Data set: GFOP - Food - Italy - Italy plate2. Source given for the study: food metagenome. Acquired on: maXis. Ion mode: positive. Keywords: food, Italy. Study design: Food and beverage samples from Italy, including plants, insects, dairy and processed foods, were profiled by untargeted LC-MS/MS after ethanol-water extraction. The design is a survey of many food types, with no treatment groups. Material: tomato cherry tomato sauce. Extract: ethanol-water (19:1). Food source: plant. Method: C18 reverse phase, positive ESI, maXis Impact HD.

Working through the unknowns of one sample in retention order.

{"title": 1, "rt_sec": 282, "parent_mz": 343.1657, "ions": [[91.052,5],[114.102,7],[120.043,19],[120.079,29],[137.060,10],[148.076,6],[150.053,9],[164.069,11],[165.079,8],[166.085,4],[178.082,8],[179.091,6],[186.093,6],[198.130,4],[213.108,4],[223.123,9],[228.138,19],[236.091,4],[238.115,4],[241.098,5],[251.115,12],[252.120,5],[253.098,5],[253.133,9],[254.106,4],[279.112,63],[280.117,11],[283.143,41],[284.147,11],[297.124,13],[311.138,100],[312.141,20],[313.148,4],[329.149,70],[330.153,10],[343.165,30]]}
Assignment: Likely formula C19H22N2O4 ([M+H]+, ion C19H23N2O4+).
Annotated peaks: 343.165 C19H23N2O4+ precursor; 329.149 C18H21N2O4+ (loss of CH2); 311.138 C18H19N2O3+ (loss of CH4O); 297.124 C17H17N2O3+ (loss of C2H6O); 283.143 C17H19N2O2+ (loss of C2H4O2); 279.112 C17H15N2O2+ (loss of C2H8O2); 253.133 C16H17N2O+ (loss of C3H6O3); 251.115 C16H15N2O+ (loss of C3H8O3); 241.098 C14H13N2O2+; 236.091 C12H14NO4+; 228.138 C15H18NO+; 223.123 C15H15N2+; 150.053 C8H8NO2+; 120.079 C8H10N+

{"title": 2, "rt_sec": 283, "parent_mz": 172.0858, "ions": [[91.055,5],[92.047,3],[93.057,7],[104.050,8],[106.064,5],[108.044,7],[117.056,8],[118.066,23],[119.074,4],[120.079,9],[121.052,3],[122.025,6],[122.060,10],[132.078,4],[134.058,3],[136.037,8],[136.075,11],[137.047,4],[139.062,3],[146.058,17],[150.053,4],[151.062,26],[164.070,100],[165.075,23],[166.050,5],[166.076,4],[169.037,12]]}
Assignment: Fragments with one fitting formula: 118.066 C8H8N+, 106.064 C7H8N+. No confident formula. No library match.

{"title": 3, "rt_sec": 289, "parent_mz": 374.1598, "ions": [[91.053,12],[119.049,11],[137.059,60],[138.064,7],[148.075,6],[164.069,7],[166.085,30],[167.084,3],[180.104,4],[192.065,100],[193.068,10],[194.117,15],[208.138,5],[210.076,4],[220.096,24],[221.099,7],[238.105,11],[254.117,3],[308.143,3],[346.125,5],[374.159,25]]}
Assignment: Likely formula C20H23NO6 ([M+H]+, ion C20H24NO6+).
Annotated peaks: 374.159 C20H24NO6+ precursor; 346.125 C18H20NO6+ (loss of C2H4); 238.105 C12H16NO4+; 220.096 C12H14NO3+; 210.076 C10H12NO4+; 194.117 C11H16NO2+; 192.065 C10H10NO3+; 166.085 C9H12NO2+; 148.075 C9H10NO+; 119.049 C8H7O+; 91.053 C7H7+
